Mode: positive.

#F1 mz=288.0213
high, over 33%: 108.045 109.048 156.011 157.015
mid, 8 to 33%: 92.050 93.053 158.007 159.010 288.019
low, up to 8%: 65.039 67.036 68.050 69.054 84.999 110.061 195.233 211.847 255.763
The ion is C10H11ClN3O3S+. Observed at 157 s.

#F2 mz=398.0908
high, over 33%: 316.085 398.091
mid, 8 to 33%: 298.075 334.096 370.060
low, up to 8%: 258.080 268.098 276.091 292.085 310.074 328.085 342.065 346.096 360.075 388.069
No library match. Ranked ion formulas (unconfirmed): C17H20NO8S+ (score 0.87, explains 89%). Precursor loses C2H4 to 370.060. Observed at 275 s.

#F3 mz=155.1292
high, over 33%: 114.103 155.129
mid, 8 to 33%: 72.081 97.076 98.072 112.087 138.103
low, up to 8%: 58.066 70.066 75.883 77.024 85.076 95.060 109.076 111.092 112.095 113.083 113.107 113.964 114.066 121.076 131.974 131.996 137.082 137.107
The ion is C7H15N4+. A better scan would help confirm this. Observed at 605 s.

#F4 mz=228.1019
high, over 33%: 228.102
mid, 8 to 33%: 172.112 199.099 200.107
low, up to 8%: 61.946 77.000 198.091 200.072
Ion C14H14NO2+, likely [M+H]+ of C14H13NO2; structure open. Observed at 142 s.

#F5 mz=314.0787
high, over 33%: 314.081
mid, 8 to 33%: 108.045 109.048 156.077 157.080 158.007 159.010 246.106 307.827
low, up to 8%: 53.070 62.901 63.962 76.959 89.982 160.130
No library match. No confident formula. Low-mass fragments fit 156.077 C6H10N3O2+, 108.045 C6H6NO+. Observed at 196 s.

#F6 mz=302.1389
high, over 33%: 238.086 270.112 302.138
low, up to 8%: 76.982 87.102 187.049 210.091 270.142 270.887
Ion formula probably C17H20NO4+. Observed at 148 s.
Structure candidates for C17H19NO4 [M+H]+, most likely first: COC(=O)C1=C(C)NC(C)=C(C(=O)OC)C1c1ccccc1 (0.07) | CCc1ccc(C2C(C(=O)OC)=CNC=C2C(=O)OC)cc1 (0.04) | other (0.89)

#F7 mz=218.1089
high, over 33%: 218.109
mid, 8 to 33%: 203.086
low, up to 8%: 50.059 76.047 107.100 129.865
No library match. Ranked ion formulas (unconfirmed): C12H13FN3+ (score 0.24, explains 49%). Observed at 227 s.

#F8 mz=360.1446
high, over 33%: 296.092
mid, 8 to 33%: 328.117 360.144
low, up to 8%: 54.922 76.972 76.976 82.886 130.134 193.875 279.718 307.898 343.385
Ion C19H22NO6+, likely [M+H]+ of C19H21NO6; structure open. Observed at 151 s.
Structure candidates for C19H21NO6 [M+H]+, most likely first: COCCCN1C(=O)C(=Cc2ccc3c(c2)OCO3)C(C(=O)OC)=C1C (0.42) | COC(=O)C1=C(C)NC(C)=C(C(=O)OC)C1c1ccc(C(=O)OC)cc1 (0.19) | other (0.39)

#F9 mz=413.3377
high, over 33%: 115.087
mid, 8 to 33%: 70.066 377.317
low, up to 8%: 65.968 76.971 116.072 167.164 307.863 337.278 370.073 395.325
Ion formula probably C23H45N2O4+. This ion alone may not settle the call. Observed at 283 s.

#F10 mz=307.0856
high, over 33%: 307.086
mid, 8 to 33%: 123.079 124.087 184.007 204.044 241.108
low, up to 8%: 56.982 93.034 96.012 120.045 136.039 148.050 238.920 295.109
[M+H]+ of C13H14N4O3S, probably Cc1cc(C)nc(NS(=O)(=O)c2ccc(NC=O)cc2)n1. Class: Benzene and substituted derivatives. Observed at 135 s.
Structure candidates for C13H14N4O3S [M+H]+, most likely first: Cc1cc(C)nc(NS(=O)(=O)c2ccc(NC=O)cc2)n1 (0.72) | other (0.28)

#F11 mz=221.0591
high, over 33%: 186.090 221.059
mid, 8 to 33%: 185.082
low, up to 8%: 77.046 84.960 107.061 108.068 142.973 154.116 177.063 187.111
Ion C10H10ClN4+, likely [M+H]+ of C10H9ClN4; structure open. Observed at 44 s.
Structure candidates for C10H9ClN4 [M+H]+, most likely first: 4-N-(6-chloropyridazin-3-yl)benzene-1,4-diamine, Nc1ccc(Nc2ccc(Cl)nn2)cc1 (0.22) | Nc1ccc(Nc2nccc(Cl)n2)cc1 (in silico) (0.03) | other (0.75)

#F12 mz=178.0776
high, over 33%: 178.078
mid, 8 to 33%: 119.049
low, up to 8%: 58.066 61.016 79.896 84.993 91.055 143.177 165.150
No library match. No confident formula. Observed at 227 s.

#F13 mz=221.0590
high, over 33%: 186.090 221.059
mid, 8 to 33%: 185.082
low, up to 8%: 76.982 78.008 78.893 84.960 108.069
Ion C10H10ClN4+, likely [M+H]+ of C10H9ClN4; structure open. Observed at 158 s.
Structure candidates for C10H9ClN4 [M+H]+, most likely first: 4-N-(6-chloropyridazin-3-yl)benzene-1,4-diamine, Nc1ccc(Nc2ccc(Cl)nn2)cc1 (0.22) | Nc1ccc(Nc2nccc(Cl)n2)cc1 (in silico) (0.03) | other (0.75)

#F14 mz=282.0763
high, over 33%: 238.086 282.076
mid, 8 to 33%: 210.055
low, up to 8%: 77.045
Ion C16H12NO4+, likely [M+H]+ of C16H11NO4; structure open. Observed at 39 s.

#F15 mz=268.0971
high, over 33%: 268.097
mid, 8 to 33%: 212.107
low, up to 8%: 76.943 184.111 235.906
The ion is C16H14NO3+. Observed at 303 s.

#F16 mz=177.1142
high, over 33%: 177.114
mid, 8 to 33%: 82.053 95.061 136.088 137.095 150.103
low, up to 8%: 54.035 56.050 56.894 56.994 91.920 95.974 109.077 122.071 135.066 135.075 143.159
Ion formula probably C9H13N4+. Observed at 528 s.

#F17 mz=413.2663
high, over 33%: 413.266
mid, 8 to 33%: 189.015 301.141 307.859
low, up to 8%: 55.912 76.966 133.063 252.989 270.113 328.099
[M+Na]+ of C24H38O4; a weak lead is Dioctyl Phthalate, CCCCCCCCOC(=O)c1ccccc1C(=O)OCCCCCCCC or something close to it. Observed at 438 s.

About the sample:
Acquired on: Q Exactive
Extract: methanol-water (1:1)
Method: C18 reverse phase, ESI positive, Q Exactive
Run type: standard
Project: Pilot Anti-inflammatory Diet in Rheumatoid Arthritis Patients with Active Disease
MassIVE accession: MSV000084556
